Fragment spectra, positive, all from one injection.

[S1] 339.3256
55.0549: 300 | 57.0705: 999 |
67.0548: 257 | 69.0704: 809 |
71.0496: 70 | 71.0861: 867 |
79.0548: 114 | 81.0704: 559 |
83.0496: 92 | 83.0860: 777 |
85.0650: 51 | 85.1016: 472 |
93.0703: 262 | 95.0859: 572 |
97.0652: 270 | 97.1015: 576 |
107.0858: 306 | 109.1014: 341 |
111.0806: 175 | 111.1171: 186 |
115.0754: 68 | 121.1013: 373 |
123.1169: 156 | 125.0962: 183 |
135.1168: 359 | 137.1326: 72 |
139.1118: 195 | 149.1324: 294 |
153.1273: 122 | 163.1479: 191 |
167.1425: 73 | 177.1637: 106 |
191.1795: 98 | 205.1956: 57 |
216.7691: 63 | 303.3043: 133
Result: [M+H-H2O]+ of C22H44O3; a weak lead is 8-hydroxydocosanoic acid, CCCCCCCCCCCCCCC(O)CCCCCCC(=O)O or something close to it. Class: Fatty Acyls. (p = 0.51). Retention time: 13.0 min.
Assigned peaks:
  177.1637 C13H21+
  167.1425 C11H19O+
  163.1479 C12H19+
  153.1273 C10H17O+
  149.1324 C11H17+
  139.1118 C9H15O+
  137.1326 C10H17+
  135.1168 C10H15+
  125.0962 C8H13O+
  123.1169 C9H15+
  121.1013 C9H13+
  115.0754 C6H11O2+
  111.1171 C8H15+
  111.0806 C7H11O+
  109.1014 C8H13+
  107.0858 C8H11+
  97.1015 C7H13+
  97.0652 C6H9O+
  95.0859 C7H11+
  93.0703 C7H9+
  85.1016 C6H13+
  85.0650 C5H9O+
  83.0860 C6H11+
  83.0496 C5H7O+
  81.0704 C6H9+
  79.0548 C6H7+
  71.0861 C5H11+
  71.0496 C4H7O+
  69.0704 C5H9+
  67.0548 C5H7+
  57.0705 C4H9+
  55.0549 C4H7+

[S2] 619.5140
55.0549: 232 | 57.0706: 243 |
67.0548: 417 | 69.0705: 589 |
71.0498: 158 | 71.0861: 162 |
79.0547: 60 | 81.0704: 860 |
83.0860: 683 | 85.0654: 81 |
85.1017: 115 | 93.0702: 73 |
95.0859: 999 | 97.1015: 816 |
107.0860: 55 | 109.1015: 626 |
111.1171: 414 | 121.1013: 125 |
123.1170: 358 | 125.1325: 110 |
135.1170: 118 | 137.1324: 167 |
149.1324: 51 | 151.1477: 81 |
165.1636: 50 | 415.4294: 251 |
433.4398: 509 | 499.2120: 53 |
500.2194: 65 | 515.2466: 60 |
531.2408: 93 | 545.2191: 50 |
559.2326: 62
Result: Likely formula C35H70O8 ([M+H]+, ion C35H71O8+). (p = 0.76). Retention time: 13.1 min.
Assigned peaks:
  165.1636 C12H21+
  151.1477 C11H19+
  149.1324 C11H17+
  137.1324 C10H17+
  135.1170 C10H15+
  125.1325 C9H17+
  123.1170 C9H15+
  121.1013 C9H13+
  111.1171 C8H15+
  109.1015 C8H13+
  107.0860 C8H11+
  97.1015 C7H13+
  95.0859 C7H11+
  93.0702 C7H9+
  85.1017 C6H13+
  85.0654 C5H9O+
  83.0860 C6H11+
  81.0704 C6H9+
  79.0547 C6H7+
  71.0861 C5H11+
  71.0498 C4H7O+
  69.0705 C5H9+
  67.0548 C5H7+
  57.0706 C4H9+
  55.0549 C4H7+

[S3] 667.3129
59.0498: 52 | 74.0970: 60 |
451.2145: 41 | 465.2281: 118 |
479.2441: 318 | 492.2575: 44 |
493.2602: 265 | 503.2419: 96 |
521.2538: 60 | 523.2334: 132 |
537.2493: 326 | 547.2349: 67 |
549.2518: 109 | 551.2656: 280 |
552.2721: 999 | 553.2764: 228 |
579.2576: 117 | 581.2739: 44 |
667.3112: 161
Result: Likely formula C38H42N4O7 ([M+H]+, ion C38H43N4O7+). (p = 0.77). Retention time: 13.1 min.
Assigned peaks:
  667.3112 precursor
  552.2721 C30H38N3O7+
  551.2656 C33H35N4O4+
  549.2518 C33H33N4O4+
  547.2349 C33H31N4O4+
  537.2493 C29H35N3O7+•
  523.2334 C28H33N3O7+•
  521.2538 C31H37O7+
  465.2281 C28H33O6+
  451.2145 C28H27N4O2+
  74.0970 C4H12N+
  59.0498 C3H7O+

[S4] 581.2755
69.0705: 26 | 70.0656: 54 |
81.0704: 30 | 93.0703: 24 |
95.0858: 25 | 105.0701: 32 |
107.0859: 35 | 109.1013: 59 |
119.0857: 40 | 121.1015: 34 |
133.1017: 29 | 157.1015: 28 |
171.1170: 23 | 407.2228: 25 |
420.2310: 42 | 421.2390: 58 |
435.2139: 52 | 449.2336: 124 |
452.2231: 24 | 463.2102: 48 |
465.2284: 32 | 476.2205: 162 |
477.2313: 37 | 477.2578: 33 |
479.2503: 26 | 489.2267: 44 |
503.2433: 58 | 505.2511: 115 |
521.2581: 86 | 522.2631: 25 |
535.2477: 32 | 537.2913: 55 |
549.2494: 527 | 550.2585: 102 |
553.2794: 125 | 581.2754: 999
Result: Likely formula C34H36N4O5 ([M+H]+, ion C34H37N4O5+). (p = 0.88). Retention time: 13.1 min.
Ranked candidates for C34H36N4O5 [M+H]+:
  C=CC1=C(C)c2cc3nc(c4c5[nH]c(cc6[nH]c(cc1n2)C(C)C6CC)c(C)c5C(=O)OC4=O)C(CCC(=O)OC)C3C (0.31)
  other (0.69)
Assigned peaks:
  581.2754 precursor
  550.2585 C33H34N4O4+•
  549.2494 C33H33N4O4+ (CH4O lost)
  505.2511 C33H33N2O3+ (CH4N2O2 lost)
  503.2433 C29H33N3O5+•
  476.2205 C27H30N3O5+
  465.2284 C29H29N4O2+
  452.2231 C30H30NO3+
  171.1170 C13H15+
  157.1015 C12H13+
  133.1017 C10H13+
  121.1015 C9H13+
  119.0857 C9H11+
  109.1013 C8H13+
  107.0859 C8H11+
  105.0701 C8H9+
  95.0858 C7H11+
  93.0703 C7H9+
  81.0704 C6H9+
  70.0656 C4H8N+
  69.0705 C5H9+

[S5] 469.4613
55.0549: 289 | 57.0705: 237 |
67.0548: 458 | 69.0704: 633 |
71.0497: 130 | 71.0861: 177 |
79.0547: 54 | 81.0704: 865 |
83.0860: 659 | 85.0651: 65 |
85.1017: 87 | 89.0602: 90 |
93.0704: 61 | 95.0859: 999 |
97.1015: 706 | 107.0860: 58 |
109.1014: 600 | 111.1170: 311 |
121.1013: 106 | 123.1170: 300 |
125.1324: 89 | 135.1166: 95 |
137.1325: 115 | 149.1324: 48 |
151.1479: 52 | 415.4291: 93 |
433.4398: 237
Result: Likely formula C30H60O3 ([M+H]+, ion C30H61O3+). (p = 0.72). Retention time: 13.1 min.
Assigned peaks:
  151.1479 C11H19+
  149.1324 C11H17+
  137.1325 C10H17+
  135.1166 C10H15+
  125.1324 C9H17+
  123.1170 C9H15+
  121.1013 C9H13+
  111.1170 C8H15+
  109.1014 C8H13+
  107.0860 C8H11+
  97.1015 C7H13+
  95.0859 C7H11+
  93.0704 C7H9+
  85.1017 C6H13+
  85.0651 C5H9O+
  83.0860 C6H11+
  81.0704 C6H9+
  79.0547 C6H7+
  71.0861 C5H11+
  71.0497 C4H7O+
  69.0704 C5H9+
  67.0548 C5H7+
  57.0705 C4H9+
  55.0549 C4H7+

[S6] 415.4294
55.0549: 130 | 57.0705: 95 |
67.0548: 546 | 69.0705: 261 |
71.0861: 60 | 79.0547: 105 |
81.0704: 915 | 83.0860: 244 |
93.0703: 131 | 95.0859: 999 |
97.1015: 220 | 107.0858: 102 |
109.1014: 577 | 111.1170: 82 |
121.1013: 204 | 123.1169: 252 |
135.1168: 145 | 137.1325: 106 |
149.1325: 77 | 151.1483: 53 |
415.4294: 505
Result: Ion formula probably C30H55+. (p = 0.78). Retention time: 13.1 min.
Assigned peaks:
  415.4294 precursor
  151.1483 C11H19+
  149.1325 C11H17+
  137.1325 C10H17+
  135.1168 C10H15+
  123.1169 C9H15+
  121.1013 C9H13+
  111.1170 C8H15+
  109.1014 C8H13+
  107.0858 C8H11+
  97.1015 C7H13+
  95.0859 C7H11+
  93.0703 C7H9+
  83.0860 C6H11+
  81.0704 C6H9+
  79.0547 C6H7+
  71.0861 C5H11+
  69.0705 C5H9+
  67.0548 C5H7+
  57.0705 C4H9+
  55.0549 C4H7+

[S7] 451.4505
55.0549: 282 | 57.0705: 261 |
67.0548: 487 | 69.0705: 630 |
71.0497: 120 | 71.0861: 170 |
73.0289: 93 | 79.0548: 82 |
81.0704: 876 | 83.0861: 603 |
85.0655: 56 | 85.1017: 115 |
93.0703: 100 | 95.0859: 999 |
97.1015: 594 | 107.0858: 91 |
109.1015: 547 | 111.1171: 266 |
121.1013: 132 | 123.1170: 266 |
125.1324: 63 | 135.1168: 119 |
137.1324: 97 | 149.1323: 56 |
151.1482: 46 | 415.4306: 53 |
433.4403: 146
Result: Ion formula probably C30H59O2+. (p = 0.70). Retention time: 13.1 min.
Assigned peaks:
  433.4403 C30H57O+ (H2O lost)
  415.4306 C30H55+ (2 H2O lost)
  151.1482 C11H19+
  149.1323 C11H17+
  137.1324 C10H17+
  135.1168 C10H15+
  125.1324 C9H17+
  123.1170 C9H15+
  121.1013 C9H13+
  111.1171 C8H15+
  109.1015 C8H13+
  107.0858 C8H11+
  97.1015 C7H13+
  95.0859 C7H11+
  93.0703 C7H9+
  85.1017 C6H13+
  85.0655 C5H9O+
  83.0861 C6H11+
  81.0704 C6H9+
  79.0548 C6H7+
  73.0289 C3H5O2+
  71.0861 C5H11+
  71.0497 C4H7O+
  69.0705 C5H9+
  67.0548 C5H7+
  57.0705 C4H9+
  55.0549 C4H7+

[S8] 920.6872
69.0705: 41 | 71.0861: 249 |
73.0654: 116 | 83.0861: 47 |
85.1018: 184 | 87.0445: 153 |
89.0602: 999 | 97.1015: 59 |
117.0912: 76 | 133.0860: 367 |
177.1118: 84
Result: Likely CCCCCCCCCCCCCCCCOCCOCCOCCOCCOCCOCCOCCOCCOCCOCCOCCOCCOCCOCCOCCO or a close isomer (C46H94O16, [M+NH4]+). Class: Organooxygen compounds. (p = 0.74). Retention time: 13.1 min.
Ranked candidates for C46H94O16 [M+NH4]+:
  CCCCCCCCCCCCCCCCOCCOCCOCCOCCOCCOCCOCCOCCOCCOCCOCCOCCOCCOCCOCCO (0.74)
  other (0.26)
Assigned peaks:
  177.1118 C8H17O4+
  133.0860 C6H13O3+
  117.0912 C6H13O2+
  97.1015 C7H13+
  89.0602 C4H9O2+
  87.0445 C4H7O2+
  85.1018 C6H13+
  83.0861 C6H11+
  73.0654 C4H9O+
  71.0861 C5H11+
  69.0705 C5H9+

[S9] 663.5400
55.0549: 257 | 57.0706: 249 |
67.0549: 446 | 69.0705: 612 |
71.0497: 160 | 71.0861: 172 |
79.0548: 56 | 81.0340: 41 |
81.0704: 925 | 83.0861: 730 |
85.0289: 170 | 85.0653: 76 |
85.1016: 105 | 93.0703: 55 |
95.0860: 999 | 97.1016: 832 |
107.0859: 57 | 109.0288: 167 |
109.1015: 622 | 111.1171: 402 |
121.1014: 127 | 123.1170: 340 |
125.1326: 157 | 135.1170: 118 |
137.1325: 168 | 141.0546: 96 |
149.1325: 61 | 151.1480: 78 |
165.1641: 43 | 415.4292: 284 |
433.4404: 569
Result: Ion formula probably C37H75O9+. (p = 0.67). Retention time: 13.1 min.
Assigned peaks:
  165.1641 C12H21+
  151.1480 C11H19+
  149.1325 C11H17+
  141.0546 C7H9O3+
  137.1325 C10H17+
  135.1170 C10H15+
  125.1326 C9H17+
  123.1170 C9H15+
  121.1014 C9H13+
  111.1171 C8H15+
  109.1015 C8H13+
  109.0288 C6H5O2+
  107.0859 C8H11+
  97.1016 C7H13+
  95.0860 C7H11+
  93.0703 C7H9+
  85.1016 C6H13+
  85.0653 C5H9O+
  85.0289 C4H5O2+
  83.0861 C6H11+
  81.0704 C6H9+
  81.0340 C5H5O+
  79.0548 C6H7+
  71.0861 C5H11+
  71.0497 C4H7O+
  69.0705 C5H9+
  67.0549 C5H7+
  57.0706 C4H9+
  55.0549 C4H7+

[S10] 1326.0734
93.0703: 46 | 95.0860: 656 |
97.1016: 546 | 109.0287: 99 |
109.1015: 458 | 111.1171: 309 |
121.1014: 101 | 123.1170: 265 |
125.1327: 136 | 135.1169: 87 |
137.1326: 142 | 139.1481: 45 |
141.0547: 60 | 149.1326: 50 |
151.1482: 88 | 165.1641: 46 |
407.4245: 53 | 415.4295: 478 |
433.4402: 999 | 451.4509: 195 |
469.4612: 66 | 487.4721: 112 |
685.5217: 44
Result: Fragments with one fitting formula: 151.1482 C11H19+, 149.1326 C11H17+, 141.0547 C7H9O3+, 137.1326 C10H17+, 135.1169 C10H15+, 125.1327 C9H17+, 123.1170 C9H15+, 121.1014 C9H13+, 111.1171 C8H15+, 109.1015 C8H13+, 109.0287 C6H5O2+, 97.1016 C7H13+, 95.0860 C7H11+. Retention time: 13.1 min.

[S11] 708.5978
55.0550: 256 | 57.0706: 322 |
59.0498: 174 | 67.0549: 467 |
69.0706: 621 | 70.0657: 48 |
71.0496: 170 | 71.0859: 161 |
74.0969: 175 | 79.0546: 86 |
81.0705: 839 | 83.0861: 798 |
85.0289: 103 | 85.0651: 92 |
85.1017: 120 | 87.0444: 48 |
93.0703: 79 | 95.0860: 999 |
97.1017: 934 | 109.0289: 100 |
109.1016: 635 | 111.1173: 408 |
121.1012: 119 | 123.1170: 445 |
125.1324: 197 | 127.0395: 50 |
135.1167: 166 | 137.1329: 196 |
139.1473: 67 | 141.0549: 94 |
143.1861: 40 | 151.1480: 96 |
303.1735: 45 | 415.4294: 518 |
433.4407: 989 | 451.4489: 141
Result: Fragments with one fitting formula: 141.0549 C7H9O3+, 137.1329 C10H17+, 135.1167 C10H15+, 127.0395 C6H7O3+, 125.1324 C9H17+, 123.1170 C9H15+, 121.1012 C9H13+, 111.1173 C8H15+, 109.1016 C8H13+, 109.0289 C6H5O2+, 97.1017 C7H13+, 95.0860 C7H11+, 93.0703 C7H9+, 85.1017 C6H13+, 85.0651 C5H9O+, 85.0289 C4H5O2+, 83.0861 C6H11+, 81.0705 C6H9+, 79.0546 C6H7+, 74.0969 C4H12N+, 71.0859 C5H11+, 71.0496 C4H7O+, 59.0498 C3H7O+. Candidate ion formulas, none certain: C39H82NO9+ (67% of fragment height). Retention time: 13.1 min.

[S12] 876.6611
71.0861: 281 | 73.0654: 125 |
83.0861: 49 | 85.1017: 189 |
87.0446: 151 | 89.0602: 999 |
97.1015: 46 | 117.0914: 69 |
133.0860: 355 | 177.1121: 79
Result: [M+NH4]+ of C44H90O15; a weak lead is CCCCCCCCCCCCCCCCOCCOCCOCCOCCOCCOCCOCCOCCOCCOCCOCCOCCOCCOCCO or something close to it. (p = 0.61). Retention time: 13.1 min.
Ranked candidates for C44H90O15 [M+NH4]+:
  CCCCCCCCCCCCCCCCOCCOCCOCCOCCOCCOCCOCCOCCOCCOCCOCCOCCOCCOCCO (0.61)
  other (0.39)
Assigned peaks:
  177.1121 C8H17O4+
  133.0860 C6H13O3+
  117.0914 C6H13O2+
  97.1015 C7H13+
  89.0602 C4H9O2+
  87.0446 C4H7O2+
  85.1017 C6H13+
  83.0861 C6H11+
  73.0654 C4H9O+
  71.0861 C5H11+

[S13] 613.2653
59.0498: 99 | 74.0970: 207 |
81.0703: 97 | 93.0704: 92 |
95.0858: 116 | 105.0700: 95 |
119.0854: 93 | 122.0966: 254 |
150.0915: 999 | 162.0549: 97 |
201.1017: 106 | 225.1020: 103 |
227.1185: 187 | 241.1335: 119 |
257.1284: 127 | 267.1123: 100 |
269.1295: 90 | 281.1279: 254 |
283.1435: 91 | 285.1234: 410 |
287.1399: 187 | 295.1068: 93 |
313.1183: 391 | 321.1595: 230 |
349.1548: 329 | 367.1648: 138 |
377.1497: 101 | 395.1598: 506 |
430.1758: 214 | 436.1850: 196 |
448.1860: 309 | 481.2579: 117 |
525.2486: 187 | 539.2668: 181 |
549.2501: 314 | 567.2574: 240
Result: Ion formula probably C34H37N4O7+. (p = 0.53). Retention time: 13.1 min.
Assigned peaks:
  549.2501 C33H33N4O4+ (CH2O2 + H2O lost)
  539.2668 C32H35N4O4+ (C2H2O3 lost)
  430.1758 C22H26N2O7+•
  377.1497 C22H21N2O4+
  349.1548 C21H21N2O3+
  313.1183 C17H17N2O4+
  287.1399 C16H19N2O3+
  285.1234 C16H17N2O3+
  269.1295 C16H17N2O2+
  257.1284 C15H17N2O2+
  241.1335 C15H17N2O+
  227.1185 C14H15N2O+
  225.1020 C14H13N2O+
  162.0549 C9H8NO2+
  150.0915 C9H12NO+
  122.0966 C8H12N+
  119.0854 C9H11+
  105.0700 C8H9+
  95.0858 C7H11+
  93.0704 C7H9+
  81.0703 C6H9+
  74.0970 C4H12N+
  59.0498 C3H7O+

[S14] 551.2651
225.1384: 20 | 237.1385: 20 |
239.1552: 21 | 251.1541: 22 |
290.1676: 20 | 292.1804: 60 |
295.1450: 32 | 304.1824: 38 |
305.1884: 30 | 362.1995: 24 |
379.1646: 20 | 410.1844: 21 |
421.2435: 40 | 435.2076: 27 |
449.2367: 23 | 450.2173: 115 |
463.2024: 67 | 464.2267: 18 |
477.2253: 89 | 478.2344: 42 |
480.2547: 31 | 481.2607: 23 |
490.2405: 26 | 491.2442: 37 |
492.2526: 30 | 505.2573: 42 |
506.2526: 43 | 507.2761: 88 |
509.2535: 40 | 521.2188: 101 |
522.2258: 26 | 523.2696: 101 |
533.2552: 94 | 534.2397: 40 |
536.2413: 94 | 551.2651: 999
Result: Losses from the precursor: NH3 to 534.2397, H2O to 533.2552, CO2 to 507.2761. Retention time: 13.1 min.

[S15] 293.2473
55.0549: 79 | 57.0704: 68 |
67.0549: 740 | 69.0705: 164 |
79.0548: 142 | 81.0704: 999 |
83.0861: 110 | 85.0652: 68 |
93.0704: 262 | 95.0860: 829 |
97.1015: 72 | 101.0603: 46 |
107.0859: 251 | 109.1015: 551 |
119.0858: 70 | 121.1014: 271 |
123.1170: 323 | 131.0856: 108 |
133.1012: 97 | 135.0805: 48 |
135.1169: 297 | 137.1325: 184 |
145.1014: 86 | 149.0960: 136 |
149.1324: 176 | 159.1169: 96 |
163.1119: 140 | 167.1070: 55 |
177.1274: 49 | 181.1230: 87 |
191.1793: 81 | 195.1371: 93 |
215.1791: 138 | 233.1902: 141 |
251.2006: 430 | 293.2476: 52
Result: Tentatively the lipid FA 18:3 methyl ester (C19H32O2, [M+H]+). (p = 0.57). Retention time: 13.1 min.
Assigned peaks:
  293.2476 precursor
  251.2006 C16H27O2+ (C3H6 lost)
  233.1902 C16H25O+ (C3H8O lost)
  215.1791 C16H23+ (C3H10O2 lost)
  191.1793 C14H23+
  181.1230 C11H17O2+
  177.1274 C12H17O+
  167.1070 C10H15O2+
  163.1119 C11H15O+
  159.1169 C12H15+
  149.1324 C11H17+
  149.0960 C10H13O+
  145.1014 C11H13+
  137.1325 C10H17+
  135.1169 C10H15+
  135.0805 C9H11O+
  133.1012 C10H13+
  131.0856 C10H11+
  123.1170 C9H15+
  121.1014 C9H13+
  119.0858 C9H11+
  109.1015 C8H13+
  107.0859 C8H11+
  101.0603 C5H9O2+
  97.1015 C7H13+
  95.0860 C7H11+
  93.0704 C7H9+
  85.0652 C5H9O+
  83.0861 C6H11+
  81.0704 C6H9+
  79.0548 C6H7+
  69.0705 C5H9+
  67.0549 C5H7+
  57.0704 C4H9+
  55.0549 C4H7+

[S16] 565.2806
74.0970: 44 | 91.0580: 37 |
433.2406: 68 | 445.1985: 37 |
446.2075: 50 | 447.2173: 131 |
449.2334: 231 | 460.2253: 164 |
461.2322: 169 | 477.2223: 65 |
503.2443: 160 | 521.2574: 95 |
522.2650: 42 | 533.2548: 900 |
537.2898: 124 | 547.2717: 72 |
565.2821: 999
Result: Likely formula C34H36N4O4 ([M+H]+, ion C34H37N4O4+). Class: Tetrapyrroles and derivatives. (p = 0.81). Retention time: 13.2 min.
Ranked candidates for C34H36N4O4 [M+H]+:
  C=Cc1c(C)c2cc3nc(c4c5nc(cc6[nH]c(cc1[nH]2)c(C)c6CC)C(C)=C5COC4=O)C(CCC(=O)OC)C3C (0.16)
  C=Cc1c2[nH]c(c1C)C=C1NC(=C3c4[nH]c(c(C)c4C(=O)C3C(=O)OC)C=c3[nH]c(c(C=O)c3CC)=C2)C(CC)C1C (0.06)
  C=Cc1c2[nH]c(c1C)C=C1NC(=C3c4[nH]c(c(C)c4C(=O)C3C=O)C=c3[nH]c(c(C)c3CC)=C2)C(CCC(=O)O)C1C (0.06)
  other (0.72)
Assigned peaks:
  565.2821 precursor
  547.2717 C34H35N4O3+ (H2O lost)
  533.2548 C33H33N4O3+ (CH4O lost)
  503.2443 C32H31N4O2+ (C2H6O2 lost)
  461.2322 C27H31N3O4+•
  460.2253 C27H30N3O4+
  449.2334 C29H29N4O+
  447.2173 C26H29N3O4+•
  446.2075 C26H28N3O4+
  433.2406 C29H29N4+
  74.0970 C4H12N+

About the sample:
Species: Rivularia sp.
Acquired on: Q Exactive HF
Material: cyanobacterial biofilm crude extract
Title: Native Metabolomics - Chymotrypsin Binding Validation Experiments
Tags: Native Metabolomics, Protease Binder, Protein-Metabolite Interaction
